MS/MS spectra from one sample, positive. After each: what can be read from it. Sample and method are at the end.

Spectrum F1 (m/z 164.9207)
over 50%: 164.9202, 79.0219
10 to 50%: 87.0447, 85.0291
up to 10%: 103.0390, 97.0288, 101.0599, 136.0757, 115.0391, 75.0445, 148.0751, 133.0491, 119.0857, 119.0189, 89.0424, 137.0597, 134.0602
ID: Unknown. Observed at 43 s.

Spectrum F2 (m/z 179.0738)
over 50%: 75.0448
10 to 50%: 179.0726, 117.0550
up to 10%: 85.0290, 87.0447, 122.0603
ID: Likely formula C7H15O3S ([M]+, ion C7H15O3S+). Observed at 51 s.
Possible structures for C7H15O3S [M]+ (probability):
- (4-carboxy-3-hydroxybutyl)-dimethylsulfanium, C[S+](C)CCC(O)CC(=O)O, p=8%
- COC(=O)CC(O)C[S+](C)C (in silico), p=7%
- COC(=O)C(O)CC[S+](C)C (in silico), p=6%
- none of these, p=79%
Peaks:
- 75.0448 = C3H7O2+
- 85.0290 = C4H5O2+ (C3H10OS lost)
- 87.0447 = C4H7O2+ (C3H8OS lost)
- 117.0550 = C5H9O3+ (C2H6S lost)
- 179.0726 = precursor

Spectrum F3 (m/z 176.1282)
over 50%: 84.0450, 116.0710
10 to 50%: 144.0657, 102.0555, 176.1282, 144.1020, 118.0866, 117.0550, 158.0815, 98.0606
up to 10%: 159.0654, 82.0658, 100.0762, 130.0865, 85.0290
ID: Likely formula C8H17NO3 ([M+H]+, ion C8H18NO3+). Observed at 52 s.
Peaks:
- 82.0658 = C5H8N+ (C3H10O3 lost)
- 84.0450 = C4H6NO+ (C4H12O2 lost)
- 85.0290 = C4H5O2+ (C4H13NO lost)
- 98.0606 = C5H8NO+ (C3H10O2 lost)
- 100.0762 = C5H10NO+ (C3H8O2 lost)
- 102.0555 = C4H8NO2+ (C4H10O lost)
- 116.0710 = C5H10NO2+ (C3H8O lost)
- 117.0550 = C5H9O3+ (C3H9N lost)
- 118.0866 = C5H12NO2+ (C3H6O lost)
- 130.0865 = C6H12NO2+ (C2H6O lost)
- 144.1020 = C7H14NO2+ (CH4O lost)
- 176.1282 = precursor

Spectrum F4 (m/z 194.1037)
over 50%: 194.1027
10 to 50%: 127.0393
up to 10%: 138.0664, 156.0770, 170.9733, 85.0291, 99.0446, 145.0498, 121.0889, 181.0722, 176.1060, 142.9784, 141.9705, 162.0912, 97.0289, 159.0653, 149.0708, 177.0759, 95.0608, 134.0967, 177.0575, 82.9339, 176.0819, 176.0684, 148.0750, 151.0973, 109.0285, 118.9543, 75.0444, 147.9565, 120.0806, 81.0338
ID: By mass alone: 151.0973 C6H15O4+, 138.0664 C6H8N3O+, 134.0967 C9H12N+, 95.0608 C5H7N2+, 75.0444 C3H7O2+. Observed at 61 s.

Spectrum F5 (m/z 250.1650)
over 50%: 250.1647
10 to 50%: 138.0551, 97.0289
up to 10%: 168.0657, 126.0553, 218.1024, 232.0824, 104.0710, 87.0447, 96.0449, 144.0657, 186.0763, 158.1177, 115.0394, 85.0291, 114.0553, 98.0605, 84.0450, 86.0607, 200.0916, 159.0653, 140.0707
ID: By mass alone: 158.1177 C8H16NO2+, 104.0710 C4H10NO2+, 87.0447 C4H7O2+, 86.0607 C4H8NO+. Observed at 52 s.

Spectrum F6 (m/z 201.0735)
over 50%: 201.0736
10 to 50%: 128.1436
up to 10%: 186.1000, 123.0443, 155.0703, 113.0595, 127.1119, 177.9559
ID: The ion is C7H14NaO5+. Another ion of the same compound would help confirm this. Observed at 48 s.

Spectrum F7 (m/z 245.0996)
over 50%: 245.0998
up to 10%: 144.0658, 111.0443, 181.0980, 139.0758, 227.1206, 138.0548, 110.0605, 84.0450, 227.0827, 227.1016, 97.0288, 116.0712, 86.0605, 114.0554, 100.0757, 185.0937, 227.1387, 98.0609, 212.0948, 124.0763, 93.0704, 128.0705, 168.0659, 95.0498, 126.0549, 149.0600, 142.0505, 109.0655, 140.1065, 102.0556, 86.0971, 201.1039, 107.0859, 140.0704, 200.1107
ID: By mass alone: 168.0659 C8H10NO3+, 126.0549 C6H8NO2+, 124.0763 C7H10NO+, 116.0712 C5H10NO2+, 114.0554 C5H8NO2+, 110.0605 C6H8NO+, 109.0655 C7H9O+, 107.0859 C8H11+, 102.0556 C4H8NO2+, 100.0757 C5H10NO+, 95.0498 C6H7O+, 93.0704 C7H9+, 86.0605 C4H8NO+, 84.0450 C4H6NO+. Possible markers: 84.0450 (glutamate or glutamine fragment). Observed at 61 s.

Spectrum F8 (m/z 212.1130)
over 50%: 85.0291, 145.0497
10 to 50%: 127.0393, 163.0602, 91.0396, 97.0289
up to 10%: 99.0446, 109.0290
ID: [M+NH4]+ of C7H14O6; a weak lead is Methyl beta-galactoside, COC1OC(CO)C(O)C(O)C1O or something close to it. Observed at 46 s.
Possible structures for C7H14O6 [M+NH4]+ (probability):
- Methyl beta-galactoside, COC1OC(CO)C(O)C(O)C1O, p=51%
- 1-(5-hydroxy-4-methoxy-1,3-dioxan-2-yl)ethane-1,2-diol, COC1OC(C(O)CO)OCC1O, p=11%
- none of these, p=38%
Peaks:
- 85.0291 = C4H5O2+
- 91.0396 = C3H7O3+
- 97.0289 = C5H5O2+
- 99.0446 = C5H7O2+
- 109.0290 = C6H5O2+
- 127.0393 = C6H7O3+ (CH11NO3 lost)
- 145.0497 = C6H9O4+ (CH9NO2 lost)
- 163.0602 = C6H11O5+ (CH7NO lost)

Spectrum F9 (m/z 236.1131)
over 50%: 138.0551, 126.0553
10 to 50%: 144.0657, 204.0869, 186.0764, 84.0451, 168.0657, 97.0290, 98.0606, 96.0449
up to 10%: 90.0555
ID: [M+H]+ of C9H17NO6; probably Methyl 2-acetamido-2-deoxy-glucopyranoside, COC1OC(CO)C(O)C(O)C1NC(C)=O or a near isomer. Observed at 45 s.
Peaks:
- 84.0451 = C4H6NO+
- 90.0555 = C3H8NO2+
- 96.0449 = C5H6NO+
- 97.0290 = C5H5O2+
- 98.0606 = C5H8NO+
- 126.0553 = C6H8NO2+
- 138.0551 = C7H8NO2+ (C2H10O4 lost)
- 144.0657 = C6H10NO3+ (C3H8O3 lost)
- 168.0657 = C8H10NO3+ (CH8O3 lost)
- 186.0764 = C8H12NO4+ (CH6O2 lost)
- 204.0869 = C8H14NO5+ (CH4O lost)

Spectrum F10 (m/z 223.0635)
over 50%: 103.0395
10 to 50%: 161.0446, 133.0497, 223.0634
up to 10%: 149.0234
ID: By mass alone: 133.0497 C5H9O4+, 103.0395 C4H7O3+. Observed at 50 s.

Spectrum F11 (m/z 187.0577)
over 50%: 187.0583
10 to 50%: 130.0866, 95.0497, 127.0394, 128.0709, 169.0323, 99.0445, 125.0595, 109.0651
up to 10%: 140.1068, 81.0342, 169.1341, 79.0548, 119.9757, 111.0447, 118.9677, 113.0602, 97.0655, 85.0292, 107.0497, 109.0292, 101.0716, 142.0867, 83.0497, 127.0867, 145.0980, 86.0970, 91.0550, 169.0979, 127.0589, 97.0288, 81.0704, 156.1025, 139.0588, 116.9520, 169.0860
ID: Not annotated. Observed at 56 s.

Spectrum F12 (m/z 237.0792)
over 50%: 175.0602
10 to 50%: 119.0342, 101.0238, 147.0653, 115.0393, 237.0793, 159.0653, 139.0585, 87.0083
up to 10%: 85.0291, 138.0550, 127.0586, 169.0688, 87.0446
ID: Tentative formulas, best first: C9H17O5S+, score 0.86. If right, neutral C9H16O5S, [M+H]+. If C9H17O5S+: fragments: 175.0602 C7H11O5+, 159.0653 C7H11O4+, 147.0653 C6H11O4+, 139.0585 C8H11S+, 127.0586 C7H11S+, 119.0342 C4H7O4+, 115.0393 C5H7O3+, 101.0238 C4H5O3+, 87.0446 C4H7O2+, 87.0083 C3H3O3+, 85.0291 C4H5O2+. Observed at 53 s.

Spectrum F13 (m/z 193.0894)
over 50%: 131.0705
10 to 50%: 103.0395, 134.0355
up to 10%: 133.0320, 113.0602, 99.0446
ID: Tentative composition C8H17O3S+. Observed at 52 s.
Peaks:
- 99.0446 = C5H7O2+ (C3H10OS lost)
- 103.0395 = C4H7O3+ (C4H10S lost)
- 113.0602 = C6H9O2+ (C2H8OS lost)
- 131.0705 = C6H11O3+ (C2H6S lost)
- 133.0320 = C5H9O2S+ (C3H8O lost)

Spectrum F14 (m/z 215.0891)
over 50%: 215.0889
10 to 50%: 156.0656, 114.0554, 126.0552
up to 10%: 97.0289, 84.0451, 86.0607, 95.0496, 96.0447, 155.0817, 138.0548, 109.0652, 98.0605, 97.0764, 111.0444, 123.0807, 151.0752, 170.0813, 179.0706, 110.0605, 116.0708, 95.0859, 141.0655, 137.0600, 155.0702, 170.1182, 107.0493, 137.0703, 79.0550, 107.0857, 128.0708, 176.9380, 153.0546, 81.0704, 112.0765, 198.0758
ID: Tentative composition C8H16NaO5+. Another ion of the same compound would help confirm this. Observed at 61 s.

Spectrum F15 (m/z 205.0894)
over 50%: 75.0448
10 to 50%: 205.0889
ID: By mass alone: 75.0448 C3H7O2+. Tentative formulas, best first: C9H17O3S+, score 0.89. Observed at 55 s.

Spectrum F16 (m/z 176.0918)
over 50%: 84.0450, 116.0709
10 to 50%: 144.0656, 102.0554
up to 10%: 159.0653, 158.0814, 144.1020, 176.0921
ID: [M+H]+ of C7H13NO4; best candidate, uncertain: dimethyl 2-aminopentanedioate, COC(=O)CCC(N)C(=O)OC. Observed at 56 s.
Possible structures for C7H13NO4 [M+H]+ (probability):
- dimethyl 2-aminopentanedioate, COC(=O)CCC(N)C(=O)OC, p=70%
- none of these, p=30%
Peaks:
- 84.0450 = C4H6NO+ (C3H8O3 lost)
- 102.0554 = C4H8NO2+ (C3H6O2 lost)
- 116.0709 = C5H10NO2+ (C2H4O2 lost)
- 144.0656 = C6H10NO3+ (CH4O lost)
- 158.0814 = C7H12NO3+ (H2O lost)
- 159.0653 = C7H11O4+ (NH3 lost)
- 176.0921 = precursor

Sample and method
Source given for the study: environmental samples
Instrument: Q Exactive
Sample metadata: setting: California Current Ecosystem, open ocean; extract: solid-phase extraction, PPL cartridge; material: seawater dissolved organic matter
Project: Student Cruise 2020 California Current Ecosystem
